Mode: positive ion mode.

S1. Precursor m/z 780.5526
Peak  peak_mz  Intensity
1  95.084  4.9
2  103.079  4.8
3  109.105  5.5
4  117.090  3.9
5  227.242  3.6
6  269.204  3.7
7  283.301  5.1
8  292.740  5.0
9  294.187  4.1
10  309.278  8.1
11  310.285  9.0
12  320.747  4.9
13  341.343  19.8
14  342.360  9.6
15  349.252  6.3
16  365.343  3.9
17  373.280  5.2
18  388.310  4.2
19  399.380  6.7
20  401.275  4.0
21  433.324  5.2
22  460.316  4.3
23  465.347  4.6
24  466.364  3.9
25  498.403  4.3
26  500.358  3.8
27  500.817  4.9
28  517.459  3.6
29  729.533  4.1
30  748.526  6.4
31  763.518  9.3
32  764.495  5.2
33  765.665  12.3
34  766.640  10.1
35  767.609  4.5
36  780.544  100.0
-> Fragments with one fitting formula: 95.084 C7H11+. RT = 32.3 min

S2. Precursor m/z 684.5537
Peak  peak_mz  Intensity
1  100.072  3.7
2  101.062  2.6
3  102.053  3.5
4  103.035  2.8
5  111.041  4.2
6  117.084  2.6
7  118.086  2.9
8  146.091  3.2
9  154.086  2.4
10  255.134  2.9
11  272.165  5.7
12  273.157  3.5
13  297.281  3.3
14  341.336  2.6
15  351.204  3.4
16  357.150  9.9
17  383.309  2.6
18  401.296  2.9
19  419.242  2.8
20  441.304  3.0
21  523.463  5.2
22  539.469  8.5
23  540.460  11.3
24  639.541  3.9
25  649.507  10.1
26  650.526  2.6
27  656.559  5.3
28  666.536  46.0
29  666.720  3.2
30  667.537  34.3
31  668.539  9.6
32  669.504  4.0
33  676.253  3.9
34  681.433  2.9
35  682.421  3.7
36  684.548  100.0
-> Fragments with one fitting formula: 154.086 C8H12NO2+, 146.091 C5H12N3O2+, 118.086 C5H12NO2+. RT = 31.1 min

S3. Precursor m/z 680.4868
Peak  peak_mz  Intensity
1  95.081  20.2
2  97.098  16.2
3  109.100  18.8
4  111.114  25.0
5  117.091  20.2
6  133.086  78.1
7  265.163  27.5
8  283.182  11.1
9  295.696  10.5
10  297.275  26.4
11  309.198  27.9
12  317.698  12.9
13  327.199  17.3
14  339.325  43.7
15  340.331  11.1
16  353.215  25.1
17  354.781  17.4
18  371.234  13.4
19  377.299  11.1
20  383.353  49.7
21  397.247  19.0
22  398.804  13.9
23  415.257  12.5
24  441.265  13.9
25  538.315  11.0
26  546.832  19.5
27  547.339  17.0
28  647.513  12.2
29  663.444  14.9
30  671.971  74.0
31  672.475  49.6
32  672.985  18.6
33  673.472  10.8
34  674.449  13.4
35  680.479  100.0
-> Fragments with one fitting formula: 117.091 C6H13O2+, 109.100 C8H13+. RT = 32.0 min

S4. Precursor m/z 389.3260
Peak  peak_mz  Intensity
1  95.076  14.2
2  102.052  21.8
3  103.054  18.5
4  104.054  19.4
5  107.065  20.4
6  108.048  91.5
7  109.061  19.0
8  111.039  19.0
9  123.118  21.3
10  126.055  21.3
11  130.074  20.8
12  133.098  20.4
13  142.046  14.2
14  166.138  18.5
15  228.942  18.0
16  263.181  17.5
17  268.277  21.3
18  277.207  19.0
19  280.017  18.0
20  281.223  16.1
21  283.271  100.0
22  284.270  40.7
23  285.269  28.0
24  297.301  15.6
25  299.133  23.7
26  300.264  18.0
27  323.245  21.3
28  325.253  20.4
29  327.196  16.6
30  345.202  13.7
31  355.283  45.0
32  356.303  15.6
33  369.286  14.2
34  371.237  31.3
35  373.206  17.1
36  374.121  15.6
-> Fragments with one fitting formula: 126.055 C6H8NO2+, 103.054 C8H7+. RT = 31.5 min

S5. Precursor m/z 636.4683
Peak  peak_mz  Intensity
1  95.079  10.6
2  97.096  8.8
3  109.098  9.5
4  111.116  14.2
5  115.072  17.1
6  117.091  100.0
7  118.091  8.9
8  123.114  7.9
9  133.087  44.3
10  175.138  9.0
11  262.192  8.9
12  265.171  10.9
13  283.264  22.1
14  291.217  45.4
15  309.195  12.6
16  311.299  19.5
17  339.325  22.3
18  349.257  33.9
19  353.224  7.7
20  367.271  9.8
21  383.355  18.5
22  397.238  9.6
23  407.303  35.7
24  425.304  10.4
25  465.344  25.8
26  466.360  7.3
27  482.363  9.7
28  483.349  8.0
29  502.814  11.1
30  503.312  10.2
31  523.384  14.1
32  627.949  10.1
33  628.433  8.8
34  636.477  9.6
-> Fragments with one fitting formula: 117.091 C6H13O2+, 111.116 C8H15+. RT = 32.1 min

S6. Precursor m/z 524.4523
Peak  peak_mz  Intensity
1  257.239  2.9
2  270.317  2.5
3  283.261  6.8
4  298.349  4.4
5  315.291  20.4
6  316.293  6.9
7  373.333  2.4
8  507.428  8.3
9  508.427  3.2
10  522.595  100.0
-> Best ion formula, uncertain: C28H62NO7+. Much of the strong signal is not assigned to this ion. RT = 32.2 min

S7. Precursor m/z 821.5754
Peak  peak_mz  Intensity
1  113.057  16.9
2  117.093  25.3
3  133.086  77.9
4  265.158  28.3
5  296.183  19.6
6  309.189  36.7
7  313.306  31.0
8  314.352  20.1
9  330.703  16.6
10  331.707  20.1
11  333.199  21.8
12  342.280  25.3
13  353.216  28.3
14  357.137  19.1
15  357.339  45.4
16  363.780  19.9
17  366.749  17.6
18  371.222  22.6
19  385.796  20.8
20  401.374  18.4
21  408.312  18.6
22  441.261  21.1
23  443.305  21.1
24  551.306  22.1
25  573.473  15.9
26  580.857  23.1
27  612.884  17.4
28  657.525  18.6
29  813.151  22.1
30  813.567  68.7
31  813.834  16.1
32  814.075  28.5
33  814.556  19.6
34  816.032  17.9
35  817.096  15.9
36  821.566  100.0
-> Fragments with one fitting formula: 133.086 C6H13O3+. RT = 31.1 min

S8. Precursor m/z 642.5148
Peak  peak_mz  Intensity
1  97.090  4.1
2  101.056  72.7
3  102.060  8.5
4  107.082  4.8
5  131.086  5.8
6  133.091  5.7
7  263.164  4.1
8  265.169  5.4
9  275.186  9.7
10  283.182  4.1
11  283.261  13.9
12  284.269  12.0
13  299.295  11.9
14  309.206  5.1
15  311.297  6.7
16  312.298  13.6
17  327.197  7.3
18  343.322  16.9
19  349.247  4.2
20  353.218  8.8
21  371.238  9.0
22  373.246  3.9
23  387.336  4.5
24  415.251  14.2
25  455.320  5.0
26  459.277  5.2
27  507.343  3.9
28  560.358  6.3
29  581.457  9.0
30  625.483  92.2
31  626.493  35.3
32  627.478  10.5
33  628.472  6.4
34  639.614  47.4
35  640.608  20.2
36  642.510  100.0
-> Precursor loses NH3 to 625.483. Fragments with one fitting formula: 131.086 C10H11+. RT = 31.7 min

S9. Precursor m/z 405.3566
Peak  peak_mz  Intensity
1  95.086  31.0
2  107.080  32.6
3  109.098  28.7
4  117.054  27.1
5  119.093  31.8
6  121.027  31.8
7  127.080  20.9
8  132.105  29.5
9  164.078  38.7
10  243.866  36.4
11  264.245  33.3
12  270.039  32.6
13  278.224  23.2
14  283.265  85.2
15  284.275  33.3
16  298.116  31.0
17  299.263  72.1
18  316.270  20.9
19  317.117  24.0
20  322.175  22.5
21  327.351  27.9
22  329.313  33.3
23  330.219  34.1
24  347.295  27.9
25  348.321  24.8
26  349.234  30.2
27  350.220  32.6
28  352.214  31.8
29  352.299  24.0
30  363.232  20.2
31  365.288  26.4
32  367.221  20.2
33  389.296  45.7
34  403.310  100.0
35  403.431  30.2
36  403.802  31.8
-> Fragments with one fitting formula: 117.054 C5H9O3+, 107.080 C3H11N2O2+, 95.086 C7H11+. RT = 31.6 min

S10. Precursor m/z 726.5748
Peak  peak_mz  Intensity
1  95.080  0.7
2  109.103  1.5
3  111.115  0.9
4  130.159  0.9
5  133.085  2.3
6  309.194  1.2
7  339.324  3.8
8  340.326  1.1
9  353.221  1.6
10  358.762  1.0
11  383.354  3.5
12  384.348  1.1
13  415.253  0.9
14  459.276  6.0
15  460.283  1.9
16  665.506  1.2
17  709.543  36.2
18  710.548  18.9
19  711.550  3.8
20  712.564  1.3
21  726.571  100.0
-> Tentatively CCCCCCCCC=CCCCCCCCCOCCOCCOCCOCCOCCOCCOCCOCCOCCOCCO or a related isomer (C38H76O11, [M+NH4]+). Confidence 0.52. RT = 33.0 min.
Chance of each structure for C38H76O11 [M+NH4]+: 0.52 CCCCCCCCC=CCCCCCCCCOCCOCCOCCOCCOCCOCCOCCOCCOCCOCCO; 0.48 not listed
Assigned peaks: 726.571 = C38H80NO11+ (precursor); 709.543 = C38H77O11+; 459.276 = C20H43O11+; 339.324 = C22H43O2+

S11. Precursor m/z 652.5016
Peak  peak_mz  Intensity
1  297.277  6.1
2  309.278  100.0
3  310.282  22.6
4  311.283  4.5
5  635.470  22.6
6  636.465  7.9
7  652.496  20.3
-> Tentatively CCCCCCCCC=CCCCCCCCC(=O)OCCOCCOCCOCCOCCOCCOCCOCCO or a related isomer (C34H66O10, [M+NH4]+). Class: Fatty Acyls. Confidence 0.60. RT = 31.5 min.
Chance of each structure for C34H66O10 [M+NH4]+: 0.60 CCCCCCCCC=CCCCCCCCC(=O)OCCOCCOCCOCCOCCOCCOCCOCCO; 0.40 not listed
Assigned peaks: 652.496 = C34H70NO10+ (precursor); 636.465 = C33H66NO10+; 635.470 = C34H67O10+; 309.278 = C20H37O2+; 297.277 = C19H37O2+

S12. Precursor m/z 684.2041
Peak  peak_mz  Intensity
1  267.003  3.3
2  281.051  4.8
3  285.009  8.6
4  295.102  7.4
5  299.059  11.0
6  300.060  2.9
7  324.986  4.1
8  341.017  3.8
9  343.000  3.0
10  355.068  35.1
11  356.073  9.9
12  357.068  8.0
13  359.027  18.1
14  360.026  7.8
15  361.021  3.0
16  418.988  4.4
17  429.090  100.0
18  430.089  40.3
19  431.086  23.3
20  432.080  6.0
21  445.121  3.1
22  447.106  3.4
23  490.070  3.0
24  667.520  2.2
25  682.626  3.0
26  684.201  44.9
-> Likely siloxane background ion. A better scan would help confirm this. Confidence 0.92. RT = 32.2 min

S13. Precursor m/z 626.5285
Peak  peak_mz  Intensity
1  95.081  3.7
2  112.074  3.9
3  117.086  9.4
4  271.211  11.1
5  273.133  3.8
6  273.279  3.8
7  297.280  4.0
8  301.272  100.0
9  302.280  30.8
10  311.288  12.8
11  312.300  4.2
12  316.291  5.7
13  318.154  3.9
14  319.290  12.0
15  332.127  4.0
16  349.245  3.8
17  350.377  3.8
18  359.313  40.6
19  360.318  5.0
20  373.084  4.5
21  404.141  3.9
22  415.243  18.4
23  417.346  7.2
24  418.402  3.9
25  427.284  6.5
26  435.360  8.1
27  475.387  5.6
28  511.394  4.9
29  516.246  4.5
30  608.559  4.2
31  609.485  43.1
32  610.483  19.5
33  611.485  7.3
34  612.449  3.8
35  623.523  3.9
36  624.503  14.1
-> Ranked ion formulas (unconfirmed): C37H73NO4P+ (score 0.09, explains 51%). RT = 32.6 min

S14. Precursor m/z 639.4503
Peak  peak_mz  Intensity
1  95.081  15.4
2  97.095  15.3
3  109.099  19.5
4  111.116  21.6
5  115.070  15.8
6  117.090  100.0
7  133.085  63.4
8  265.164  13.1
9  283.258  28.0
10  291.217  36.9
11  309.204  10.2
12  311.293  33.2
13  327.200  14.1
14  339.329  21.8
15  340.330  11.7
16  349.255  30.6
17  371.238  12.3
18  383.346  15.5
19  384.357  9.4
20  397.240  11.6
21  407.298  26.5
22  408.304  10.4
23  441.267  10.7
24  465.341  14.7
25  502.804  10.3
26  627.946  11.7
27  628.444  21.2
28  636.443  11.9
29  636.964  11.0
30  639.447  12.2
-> Fragments with one fitting formula: 133.085 C6H13O3+, 111.116 C8H15+. RT = 32.1 min

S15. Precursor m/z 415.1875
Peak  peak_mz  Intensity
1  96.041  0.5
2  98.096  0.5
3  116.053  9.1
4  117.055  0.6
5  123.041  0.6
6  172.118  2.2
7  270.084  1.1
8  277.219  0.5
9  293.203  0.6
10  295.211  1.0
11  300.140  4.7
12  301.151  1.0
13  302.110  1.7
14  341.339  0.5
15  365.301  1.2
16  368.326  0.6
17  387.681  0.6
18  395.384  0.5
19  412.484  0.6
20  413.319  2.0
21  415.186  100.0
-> Fragments with one fitting formula: 172.118 C6H14N5O+, 98.096 C6H12N+. RT = 31.2 min

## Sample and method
Sample origin: Microbacteriaceae
Mass spectrometer: micrOTOF-Q II
Medium: A1 liquid medium
Method: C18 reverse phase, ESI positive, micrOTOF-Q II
Material: bacterial culture extract
Setting: marine, Antarctica
Extract: ethyl acetate
Insecticidal activity class: C
Title: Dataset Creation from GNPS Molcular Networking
